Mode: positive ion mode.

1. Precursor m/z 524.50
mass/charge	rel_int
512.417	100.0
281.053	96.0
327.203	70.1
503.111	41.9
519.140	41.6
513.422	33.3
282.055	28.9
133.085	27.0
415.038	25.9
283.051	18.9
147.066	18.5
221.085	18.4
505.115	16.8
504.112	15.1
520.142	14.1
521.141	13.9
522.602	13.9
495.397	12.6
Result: Reads as siloxane background ion. A better scan would help confirm this. Estimated probability 0.93. RT = 1211 s

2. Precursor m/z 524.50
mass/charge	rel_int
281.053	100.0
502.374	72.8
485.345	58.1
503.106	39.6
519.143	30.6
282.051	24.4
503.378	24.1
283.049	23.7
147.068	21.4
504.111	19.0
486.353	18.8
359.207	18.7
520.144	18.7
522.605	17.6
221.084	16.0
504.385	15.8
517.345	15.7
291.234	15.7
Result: Reads as siloxane background ion. A better scan would help confirm this. Estimated probability 0.93. RT = 1197 s

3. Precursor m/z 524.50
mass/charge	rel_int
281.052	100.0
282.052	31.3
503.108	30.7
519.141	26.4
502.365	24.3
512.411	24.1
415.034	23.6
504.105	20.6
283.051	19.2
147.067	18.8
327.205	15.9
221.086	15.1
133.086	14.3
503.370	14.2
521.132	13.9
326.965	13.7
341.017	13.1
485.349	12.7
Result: Reads as siloxane background ion. A better scan would help confirm this. Estimated probability 0.93. RT = 1208 s

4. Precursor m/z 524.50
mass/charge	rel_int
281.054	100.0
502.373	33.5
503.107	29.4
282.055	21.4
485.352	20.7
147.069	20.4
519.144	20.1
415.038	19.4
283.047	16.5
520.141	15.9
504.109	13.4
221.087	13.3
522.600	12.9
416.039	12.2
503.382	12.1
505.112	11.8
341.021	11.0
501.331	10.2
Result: Reads as siloxane background ion. Estimated probability 0.95. RT = 1202 s

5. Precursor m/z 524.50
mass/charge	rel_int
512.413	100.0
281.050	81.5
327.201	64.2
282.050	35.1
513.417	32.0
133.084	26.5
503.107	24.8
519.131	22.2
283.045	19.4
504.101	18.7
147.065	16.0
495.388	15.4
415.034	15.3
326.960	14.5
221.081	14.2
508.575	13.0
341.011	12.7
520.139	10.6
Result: Reads as siloxane background ion. A better scan would help confirm this. Estimated probability 0.93. RT = 1215 s

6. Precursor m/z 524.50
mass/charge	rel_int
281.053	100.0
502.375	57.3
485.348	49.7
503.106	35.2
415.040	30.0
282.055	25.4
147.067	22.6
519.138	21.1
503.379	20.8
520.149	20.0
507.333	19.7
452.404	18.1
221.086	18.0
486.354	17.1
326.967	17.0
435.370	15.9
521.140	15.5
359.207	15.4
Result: Reads as siloxane background ion. A better scan would help confirm this. Estimated probability 0.93. RT = 1197 s

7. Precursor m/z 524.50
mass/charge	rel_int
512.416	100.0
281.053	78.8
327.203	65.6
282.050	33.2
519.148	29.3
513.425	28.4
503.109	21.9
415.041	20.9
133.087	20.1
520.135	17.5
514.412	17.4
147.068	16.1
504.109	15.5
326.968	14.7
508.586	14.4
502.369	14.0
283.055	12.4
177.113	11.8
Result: Reads as siloxane background ion. A better scan would help confirm this. Estimated probability 0.93. RT = 1213 s

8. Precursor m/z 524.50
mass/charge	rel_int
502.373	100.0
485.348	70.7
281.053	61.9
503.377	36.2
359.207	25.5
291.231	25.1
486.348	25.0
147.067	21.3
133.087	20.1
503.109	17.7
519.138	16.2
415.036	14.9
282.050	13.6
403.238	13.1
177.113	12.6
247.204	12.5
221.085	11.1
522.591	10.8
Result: Reads as siloxane background ion. A better scan would help confirm this. Estimated probability 0.93. RT = 1193 s

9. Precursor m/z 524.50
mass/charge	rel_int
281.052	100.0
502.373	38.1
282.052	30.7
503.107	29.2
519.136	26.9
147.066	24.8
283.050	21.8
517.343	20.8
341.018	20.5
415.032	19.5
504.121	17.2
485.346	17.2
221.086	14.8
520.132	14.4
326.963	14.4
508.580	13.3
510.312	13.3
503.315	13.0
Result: Reads as siloxane background ion. A better scan would help confirm this. Estimated probability 0.93. RT = 1204 s

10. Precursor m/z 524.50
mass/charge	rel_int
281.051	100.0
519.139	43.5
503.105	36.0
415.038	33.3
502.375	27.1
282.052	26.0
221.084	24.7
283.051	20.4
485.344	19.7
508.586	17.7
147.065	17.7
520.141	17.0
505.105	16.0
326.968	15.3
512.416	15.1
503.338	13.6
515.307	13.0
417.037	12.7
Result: Reads as siloxane background ion. Estimated probability 0.95. RT = 1206 s

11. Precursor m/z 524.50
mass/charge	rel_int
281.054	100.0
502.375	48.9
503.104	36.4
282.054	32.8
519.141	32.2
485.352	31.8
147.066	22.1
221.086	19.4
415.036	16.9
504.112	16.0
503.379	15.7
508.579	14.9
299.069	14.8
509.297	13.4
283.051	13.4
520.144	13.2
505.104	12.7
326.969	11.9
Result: Reads as siloxane background ion. A better scan would help confirm this. Estimated probability 0.93. RT = 1201 s

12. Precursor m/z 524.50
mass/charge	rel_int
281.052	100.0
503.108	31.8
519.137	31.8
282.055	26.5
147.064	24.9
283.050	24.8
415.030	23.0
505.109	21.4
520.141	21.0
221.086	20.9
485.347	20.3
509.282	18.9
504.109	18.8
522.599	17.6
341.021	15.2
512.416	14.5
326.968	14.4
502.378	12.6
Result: Reads as siloxane background ion. Estimated probability 0.95. RT = 1206 s

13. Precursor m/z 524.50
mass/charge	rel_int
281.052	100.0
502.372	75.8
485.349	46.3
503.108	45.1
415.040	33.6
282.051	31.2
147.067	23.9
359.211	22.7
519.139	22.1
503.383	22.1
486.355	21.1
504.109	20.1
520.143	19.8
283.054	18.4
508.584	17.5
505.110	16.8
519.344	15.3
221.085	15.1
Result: Reads as siloxane background ion. A better scan would help confirm this. Estimated probability 0.93. RT = 1198 s

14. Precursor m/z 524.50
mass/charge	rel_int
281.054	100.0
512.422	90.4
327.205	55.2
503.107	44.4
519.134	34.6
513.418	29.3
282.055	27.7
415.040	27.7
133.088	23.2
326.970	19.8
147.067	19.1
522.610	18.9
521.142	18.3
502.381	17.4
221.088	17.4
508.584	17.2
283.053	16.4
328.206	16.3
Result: Reads as siloxane background ion. A better scan would help confirm this. Estimated probability 0.93. RT = 1211 s

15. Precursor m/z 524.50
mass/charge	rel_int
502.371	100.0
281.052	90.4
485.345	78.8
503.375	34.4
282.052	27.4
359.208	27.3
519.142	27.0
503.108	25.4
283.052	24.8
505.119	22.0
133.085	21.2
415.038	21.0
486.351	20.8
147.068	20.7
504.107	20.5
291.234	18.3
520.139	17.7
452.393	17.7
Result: Reads as siloxane background ion. A better scan would help confirm this. Estimated probability 0.93. RT = 1195 s

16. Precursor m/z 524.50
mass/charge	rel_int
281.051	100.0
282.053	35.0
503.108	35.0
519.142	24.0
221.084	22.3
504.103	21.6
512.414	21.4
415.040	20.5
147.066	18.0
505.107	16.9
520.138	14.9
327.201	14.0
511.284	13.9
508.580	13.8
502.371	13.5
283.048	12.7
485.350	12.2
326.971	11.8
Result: Reads as siloxane background ion. Estimated probability 0.95. RT = 1207 s

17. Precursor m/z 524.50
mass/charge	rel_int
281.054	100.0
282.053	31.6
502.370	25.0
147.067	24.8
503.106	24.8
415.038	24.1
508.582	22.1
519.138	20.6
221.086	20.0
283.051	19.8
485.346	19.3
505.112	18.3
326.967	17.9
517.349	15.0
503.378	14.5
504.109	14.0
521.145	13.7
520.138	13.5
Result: Reads as siloxane background ion. A better scan would help confirm this. Estimated probability 0.93. RT = 1205 s

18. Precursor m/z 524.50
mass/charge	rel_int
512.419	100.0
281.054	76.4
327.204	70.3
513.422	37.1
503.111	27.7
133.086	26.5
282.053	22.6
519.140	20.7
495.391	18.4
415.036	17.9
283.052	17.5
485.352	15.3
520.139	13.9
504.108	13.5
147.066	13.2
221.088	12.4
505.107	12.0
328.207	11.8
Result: Reads as siloxane background ion. A better scan would help confirm this. Estimated probability 0.93. RT = 1214 s

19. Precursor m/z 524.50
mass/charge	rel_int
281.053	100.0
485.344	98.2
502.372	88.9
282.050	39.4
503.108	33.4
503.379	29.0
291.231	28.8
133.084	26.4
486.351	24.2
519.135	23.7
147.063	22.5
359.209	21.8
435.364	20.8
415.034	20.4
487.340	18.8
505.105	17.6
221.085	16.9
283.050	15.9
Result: Reads as siloxane background ion. A better scan would help confirm this. Estimated probability 0.93. RT = 1195 s

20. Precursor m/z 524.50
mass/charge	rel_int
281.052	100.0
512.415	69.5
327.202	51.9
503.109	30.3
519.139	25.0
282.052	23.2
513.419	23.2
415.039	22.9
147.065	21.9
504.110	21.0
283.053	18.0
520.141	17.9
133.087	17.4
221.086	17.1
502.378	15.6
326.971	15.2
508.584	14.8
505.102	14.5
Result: Reads as siloxane background ion. A better scan would help confirm this. Estimated probability 0.93. RT = 1210 s

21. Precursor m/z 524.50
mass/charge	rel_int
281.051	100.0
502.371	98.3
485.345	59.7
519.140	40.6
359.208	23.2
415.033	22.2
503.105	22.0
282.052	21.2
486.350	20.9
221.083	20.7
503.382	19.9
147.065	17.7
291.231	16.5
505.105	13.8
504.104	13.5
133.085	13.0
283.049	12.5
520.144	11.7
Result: Reads as siloxane background ion. A better scan would help confirm this. Estimated probability 0.93. RT = 1196 s

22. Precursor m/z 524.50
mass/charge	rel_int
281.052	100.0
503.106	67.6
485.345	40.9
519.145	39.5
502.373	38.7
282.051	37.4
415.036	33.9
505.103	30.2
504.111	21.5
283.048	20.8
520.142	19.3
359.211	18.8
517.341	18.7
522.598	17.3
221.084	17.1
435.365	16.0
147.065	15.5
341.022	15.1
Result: Reads as siloxane background ion. A better scan would help confirm this. Estimated probability 0.93. RT = 1203 s

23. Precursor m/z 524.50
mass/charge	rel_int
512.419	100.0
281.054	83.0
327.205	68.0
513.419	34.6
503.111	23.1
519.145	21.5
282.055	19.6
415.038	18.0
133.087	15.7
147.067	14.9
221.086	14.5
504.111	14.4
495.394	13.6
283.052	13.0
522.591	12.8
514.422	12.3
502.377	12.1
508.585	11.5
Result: Reads as siloxane background ion. A better scan would help confirm this. Estimated probability 0.93. RT = 1213 s

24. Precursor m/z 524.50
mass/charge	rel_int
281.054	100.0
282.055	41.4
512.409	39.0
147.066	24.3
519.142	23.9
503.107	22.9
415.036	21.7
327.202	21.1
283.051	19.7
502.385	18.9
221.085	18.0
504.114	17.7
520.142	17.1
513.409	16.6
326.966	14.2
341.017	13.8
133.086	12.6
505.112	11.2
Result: Reads as siloxane background ion. A better scan would help confirm this. Estimated probability 0.93. RT = 1209 s

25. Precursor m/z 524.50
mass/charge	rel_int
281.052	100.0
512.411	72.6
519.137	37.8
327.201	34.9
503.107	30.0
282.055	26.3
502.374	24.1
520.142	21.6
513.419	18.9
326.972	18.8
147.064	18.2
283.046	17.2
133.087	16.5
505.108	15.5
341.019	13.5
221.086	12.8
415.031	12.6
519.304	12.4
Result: Reads as siloxane background ion. A better scan would help confirm this. Estimated probability 0.93. RT = 1209 s

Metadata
MS platform: TripleTOF 5600+
Run type: blank
Method: SWATH positive mode
Dataset: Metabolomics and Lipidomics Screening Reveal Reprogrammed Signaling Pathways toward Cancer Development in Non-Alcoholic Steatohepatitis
Keywords: NASH, HCC, Cancer, Metabolomics
